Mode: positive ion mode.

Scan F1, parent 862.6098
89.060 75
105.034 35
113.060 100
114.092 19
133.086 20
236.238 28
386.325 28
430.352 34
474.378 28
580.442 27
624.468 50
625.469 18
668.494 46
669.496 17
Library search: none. Formula: undetermined. Fragments with one fitting formula: 114.092 C6H12NO+, 113.060 C6H9O2+, 89.060 C4H9O2+. Elutes at 1231 s.

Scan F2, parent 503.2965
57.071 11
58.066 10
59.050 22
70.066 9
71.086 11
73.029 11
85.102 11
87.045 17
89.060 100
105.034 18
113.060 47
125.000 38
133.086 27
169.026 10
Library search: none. Formula: undetermined. Fragments with one fitting formula: 113.060 C6H9O2+, 89.060 C4H9O2+, 87.045 C4H7O2+, 85.102 C6H13+, 73.029 C3H5O2+, 71.086 C5H11+, 70.066 C4H8N+, 59.050 C3H7O+, 58.066 C3H8N+. Elutes at 1232 s.

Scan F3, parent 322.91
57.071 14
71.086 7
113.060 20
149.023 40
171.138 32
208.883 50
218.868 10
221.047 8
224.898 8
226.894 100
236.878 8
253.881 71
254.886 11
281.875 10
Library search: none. Formula: undetermined. Fragments with one fitting formula: 113.060 C6H9O2+, 71.086 C5H11+. Elutes at 1238 s.

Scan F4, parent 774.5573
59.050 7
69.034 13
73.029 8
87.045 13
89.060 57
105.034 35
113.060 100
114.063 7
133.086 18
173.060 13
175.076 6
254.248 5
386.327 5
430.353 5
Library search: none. Formula: undetermined. Fragments with one fitting formula: 113.060 C6H9O2+, 89.060 C4H9O2+, 87.045 C4H7O2+, 73.029 C3H5O2+, 69.034 C4H5O+, 59.050 C3H7O+. Elutes at 1231 s.

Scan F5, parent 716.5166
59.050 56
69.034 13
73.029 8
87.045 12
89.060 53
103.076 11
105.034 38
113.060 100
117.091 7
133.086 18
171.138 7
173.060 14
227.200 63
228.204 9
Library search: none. Formula: undetermined. Fragments with one fitting formula: 117.091 C6H13O2+, 113.060 C6H9O2+, 103.076 C5H11O2+, 89.060 C4H9O2+, 87.045 C4H7O2+, 73.029 C3H5O2+, 69.034 C4H5O+, 59.050 C3H7O+. Elutes at 1240 s.

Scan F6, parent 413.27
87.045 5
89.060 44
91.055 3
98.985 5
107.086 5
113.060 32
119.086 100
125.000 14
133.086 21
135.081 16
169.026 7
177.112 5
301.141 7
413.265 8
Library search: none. Formula: undetermined. Fragments with one fitting formula: 119.086 C9H11+, 113.060 C6H9O2+, 89.060 C4H9O2+. Elutes at 1242 s.

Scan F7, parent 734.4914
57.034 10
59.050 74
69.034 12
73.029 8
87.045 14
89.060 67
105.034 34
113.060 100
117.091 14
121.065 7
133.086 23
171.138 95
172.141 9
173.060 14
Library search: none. Formula: undetermined. Fragments with one fitting formula: 121.065 C8H9O+, 117.091 C6H13O2+, 113.060 C6H9O2+, 89.060 C4H9O2+, 87.045 C4H7O2+, 73.029 C3H5O2+, 69.034 C4H5O+, 59.050 C3H7O+. Elutes at 1233 s.

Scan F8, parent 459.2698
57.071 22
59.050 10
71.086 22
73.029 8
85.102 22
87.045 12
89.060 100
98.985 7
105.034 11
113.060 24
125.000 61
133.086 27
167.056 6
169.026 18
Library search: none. Formula: undetermined. Fragments with one fitting formula: 113.060 C6H9O2+, 89.060 C4H9O2+, 87.045 C4H7O2+, 85.102 C6H13+, 73.029 C3H5O2+, 71.086 C5H11+, 59.050 C3H7O+. Elutes at 1240 s.

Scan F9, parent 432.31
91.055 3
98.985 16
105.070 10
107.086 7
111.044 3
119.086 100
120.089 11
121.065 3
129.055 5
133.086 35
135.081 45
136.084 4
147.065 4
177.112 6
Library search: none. Formula: undetermined. Fragments with one fitting formula: 119.086 C9H11+, 107.086 C8H11+, 105.070 C8H9+. Elutes at 1227 s.

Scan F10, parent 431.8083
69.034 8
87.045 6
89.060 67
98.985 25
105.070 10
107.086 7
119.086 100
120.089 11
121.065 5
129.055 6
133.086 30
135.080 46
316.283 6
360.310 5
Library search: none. Formula: undetermined. Fragments with one fitting formula: 129.055 C6H9O3+, 121.065 C8H9O+, 119.086 C9H11+, 107.086 C8H11+, 105.070 C8H9+, 89.060 C4H9O2+, 87.045 C4H7O2+, 69.034 C4H5O+. Elutes at 1231 s.

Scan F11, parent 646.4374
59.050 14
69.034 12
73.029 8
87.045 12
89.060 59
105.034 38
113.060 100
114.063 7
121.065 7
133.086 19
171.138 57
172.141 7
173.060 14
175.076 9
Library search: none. Formula: undetermined. Fragments with one fitting formula: 121.065 C8H9O+, 113.060 C6H9O2+, 89.060 C4H9O2+, 87.045 C4H7O2+, 73.029 C3H5O2+, 69.034 C4H5O+, 59.050 C3H7O+. Elutes at 1231 s.

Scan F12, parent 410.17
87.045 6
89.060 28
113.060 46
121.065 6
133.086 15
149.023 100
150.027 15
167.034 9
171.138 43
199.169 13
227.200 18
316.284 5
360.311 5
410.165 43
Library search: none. Formula: undetermined. Fragments with one fitting formula: 121.065 C8H9O+, 113.060 C6H9O2+, 89.060 C4H9O2+, 87.045 C4H7O2+. Elutes at 1227 s.

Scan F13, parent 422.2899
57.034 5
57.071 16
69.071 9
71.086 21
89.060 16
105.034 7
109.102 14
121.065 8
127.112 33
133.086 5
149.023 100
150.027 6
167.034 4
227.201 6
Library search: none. Formula: undetermined. Fragments with one fitting formula: 127.112 C8H15O+, 121.065 C8H9O+, 109.102 C8H13+, 89.060 C4H9O2+, 71.086 C5H11+, 69.071 C5H9+. Elutes at 1231 s.

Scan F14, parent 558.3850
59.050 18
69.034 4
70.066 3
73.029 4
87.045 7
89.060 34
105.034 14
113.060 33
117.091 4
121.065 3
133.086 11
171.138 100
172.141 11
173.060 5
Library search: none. Formula: undetermined. Fragments with one fitting formula: 113.060 C6H9O2+, 89.060 C4H9O2+, 87.045 C4H7O2+, 59.050 C3H7O+. Elutes at 1237 s.

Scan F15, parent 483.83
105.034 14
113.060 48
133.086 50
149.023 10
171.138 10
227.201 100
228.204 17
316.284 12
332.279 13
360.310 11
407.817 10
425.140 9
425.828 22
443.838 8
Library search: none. Formula: undetermined. Fragments with one fitting formula: 113.060 C6H9O2+. Elutes at 1236 s.

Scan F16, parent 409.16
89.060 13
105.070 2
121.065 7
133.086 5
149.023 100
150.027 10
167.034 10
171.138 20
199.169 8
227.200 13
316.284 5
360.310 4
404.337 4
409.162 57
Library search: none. Formula: undetermined. Fragments with one fitting formula: 121.065 C8H9O+, 89.060 C4H9O2+. Elutes at 1233 s.

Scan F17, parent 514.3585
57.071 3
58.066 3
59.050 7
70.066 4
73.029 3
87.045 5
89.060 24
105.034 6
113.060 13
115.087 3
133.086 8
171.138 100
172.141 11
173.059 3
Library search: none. Formula: undetermined. Fragments with one fitting formula: 113.060 C6H9O2+, 89.060 C4H9O2+. Elutes at 1237 s.

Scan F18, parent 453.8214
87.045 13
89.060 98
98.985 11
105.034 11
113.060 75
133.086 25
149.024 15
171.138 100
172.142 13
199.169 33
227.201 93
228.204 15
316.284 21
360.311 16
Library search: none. Formula: undetermined. Fragments with one fitting formula: 113.060 C6H9O2+, 89.060 C4H9O2+, 87.045 C4H7O2+. Elutes at 1241 s.

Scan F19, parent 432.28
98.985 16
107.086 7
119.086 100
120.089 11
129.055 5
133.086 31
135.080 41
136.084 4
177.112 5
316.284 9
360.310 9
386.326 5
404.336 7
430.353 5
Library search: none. Formula: undetermined. Fragments with one fitting formula: 119.086 C9H11+, 107.086 C8H11+. Elutes at 1239 s.

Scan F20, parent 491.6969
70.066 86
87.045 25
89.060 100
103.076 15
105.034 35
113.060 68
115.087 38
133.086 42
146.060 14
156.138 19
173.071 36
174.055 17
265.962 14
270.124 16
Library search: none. Formula: undetermined. Fragments with one fitting formula: 115.087 C5H11N2O+, 113.060 C6H9O2+, 103.076 C5H11O2+, 89.060 C4H9O2+, 87.045 C4H7O2+, 70.066 C4H8N+. Elutes at 1242 s.

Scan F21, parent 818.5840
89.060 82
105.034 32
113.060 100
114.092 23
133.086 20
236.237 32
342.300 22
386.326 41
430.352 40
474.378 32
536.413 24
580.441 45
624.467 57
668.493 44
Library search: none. Formula: undetermined. Fragments with one fitting formula: 114.092 C6H12NO+, 113.060 C6H9O2+, 89.060 C4H9O2+. Elutes at 1242 s.

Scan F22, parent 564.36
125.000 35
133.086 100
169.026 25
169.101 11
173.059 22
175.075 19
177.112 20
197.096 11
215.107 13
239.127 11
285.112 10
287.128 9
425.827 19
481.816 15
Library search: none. Formula: undetermined. Elutes at 1230 s.

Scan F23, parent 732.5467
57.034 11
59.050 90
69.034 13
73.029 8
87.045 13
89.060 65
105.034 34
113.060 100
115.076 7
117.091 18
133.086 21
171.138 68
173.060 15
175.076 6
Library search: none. Formula: undetermined. Fragments with one fitting formula: 117.091 C6H13O2+, 115.076 C6H11O2+, 113.060 C6H9O2+, 89.060 C4H9O2+, 87.045 C4H7O2+, 73.029 C3H5O2+, 69.034 C4H5O+, 59.050 C3H7O+. Elutes at 1233 s.

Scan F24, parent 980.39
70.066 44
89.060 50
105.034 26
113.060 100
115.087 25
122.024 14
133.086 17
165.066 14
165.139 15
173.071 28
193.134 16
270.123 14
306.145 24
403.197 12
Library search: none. Formula: undetermined. Fragments with one fitting formula: 122.024 C6H4NO2+, 115.087 C5H11N2O+, 113.060 C6H9O2+, 89.060 C4H9O2+, 70.066 C4H8N+. Elutes at 1243 s.

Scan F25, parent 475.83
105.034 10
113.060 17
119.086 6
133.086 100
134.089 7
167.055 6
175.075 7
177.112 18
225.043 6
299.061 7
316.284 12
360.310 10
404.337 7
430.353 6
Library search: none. Formula: undetermined. Fragments with one fitting formula: 119.086 C9H11+, 113.060 C6H9O2+. Elutes at 1236 s.

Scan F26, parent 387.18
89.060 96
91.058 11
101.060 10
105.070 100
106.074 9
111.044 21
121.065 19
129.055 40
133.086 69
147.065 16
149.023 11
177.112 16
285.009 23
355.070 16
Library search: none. Formula: undetermined. Fragments with one fitting formula: 129.055 C6H9O3+, 121.065 C8H9O+, 111.044 C6H7O2+, 105.070 C8H9+, 101.060 C5H9O2+, 89.060 C4H9O2+. Elutes at 1239 s.

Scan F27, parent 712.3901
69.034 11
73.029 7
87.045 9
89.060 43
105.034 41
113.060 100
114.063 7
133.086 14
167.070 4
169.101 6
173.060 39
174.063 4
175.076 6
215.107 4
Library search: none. Formula: undetermined. Fragments with one fitting formula: 113.060 C6H9O2+, 89.060 C4H9O2+, 87.045 C4H7O2+, 73.029 C3H5O2+, 69.034 C4H5O+. Elutes at 1234 s.

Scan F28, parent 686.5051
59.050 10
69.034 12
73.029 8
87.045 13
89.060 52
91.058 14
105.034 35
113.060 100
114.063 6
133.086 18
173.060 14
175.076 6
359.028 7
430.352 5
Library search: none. Formula: undetermined. Fragments with one fitting formula: 113.060 C6H9O2+, 89.060 C4H9O2+, 87.045 C4H7O2+, 73.029 C3H5O2+, 69.034 C4H5O+, 59.050 C3H7O+. Elutes at 1237 s.

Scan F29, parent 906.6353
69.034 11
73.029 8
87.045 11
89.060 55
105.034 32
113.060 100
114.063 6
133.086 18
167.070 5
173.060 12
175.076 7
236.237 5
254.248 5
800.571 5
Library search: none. Formula: undetermined. Fragments with one fitting formula: 113.060 C6H9O2+, 89.060 C4H9O2+, 87.045 C4H7O2+, 73.029 C3H5O2+, 69.034 C4H5O+. Elutes at 1240 s.

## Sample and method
Source: Theonella swinhoei
Acquired on: Q Exactive
Strain: yellow chemotype
Material: whole sponge
Title: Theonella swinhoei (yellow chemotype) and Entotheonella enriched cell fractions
